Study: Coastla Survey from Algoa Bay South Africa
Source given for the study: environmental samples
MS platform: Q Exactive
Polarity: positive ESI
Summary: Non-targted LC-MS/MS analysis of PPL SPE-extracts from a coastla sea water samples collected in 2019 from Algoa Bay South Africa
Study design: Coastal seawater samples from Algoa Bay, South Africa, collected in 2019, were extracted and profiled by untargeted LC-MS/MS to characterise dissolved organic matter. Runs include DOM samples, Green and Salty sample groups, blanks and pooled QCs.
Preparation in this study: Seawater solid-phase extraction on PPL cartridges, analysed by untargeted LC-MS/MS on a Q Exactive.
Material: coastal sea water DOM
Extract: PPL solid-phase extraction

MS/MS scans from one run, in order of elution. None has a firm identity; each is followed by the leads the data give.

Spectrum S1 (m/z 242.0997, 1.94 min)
{86.097, 4} [C5H12N+]
{109.065, 3} [C7H9O+]
{136.076, 3} [C8H10NO+]
{139.074, 4} [C6H12NaO2+]
{172.952, 4}
{179.107, 3}
{182.118, 4}
{196.134, 3}
{207.102, 4}
{210.124, 3}
{224.092, 5}
{224.130, 7}
{224.165, 5}
{242.100, 100} [C9H17NNaO5+ precursor]
Annotation: Likely formula C9H17NO5 ([M+Na]+, ion C9H17NNaO5+). Class: Organooxygen compounds. Another ion of the same compound would help confirm this.

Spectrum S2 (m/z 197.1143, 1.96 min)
{107.086, 3}
{109.065, 2}
{109.102, 2}
{111.067, 4} [C4H7N4+]
{133.101, 3}
{135.117, 2}
{137.059, 3} [C6H7N3O+•]
{137.096, 3}
{137.107, 2}
{151.075, 2}
{153.088, 20}
{179.082, 2}
{179.105, 5}
{197.114, 100} [C7H13N6O+ precursor]
Annotation: Likely formula C7H12N6O ([M+H]+, ion C7H13N6O+). This scan alone may not settle the call.
Structure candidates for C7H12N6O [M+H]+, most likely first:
6-morpholin-4-yl-1,3,5-triazine-2,4-diamine, Nc1nc(N)nc(N2CCOCC2)n1 (11%)
other (89%)

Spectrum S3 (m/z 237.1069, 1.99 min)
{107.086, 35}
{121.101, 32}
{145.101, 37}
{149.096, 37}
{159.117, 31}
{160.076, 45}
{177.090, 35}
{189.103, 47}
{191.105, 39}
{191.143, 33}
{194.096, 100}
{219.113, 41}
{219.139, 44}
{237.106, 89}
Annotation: The ion is C7H14N6NaO2+. Another ion of the same compound would help confirm this. Much of the strong signal is not assigned to this ion.
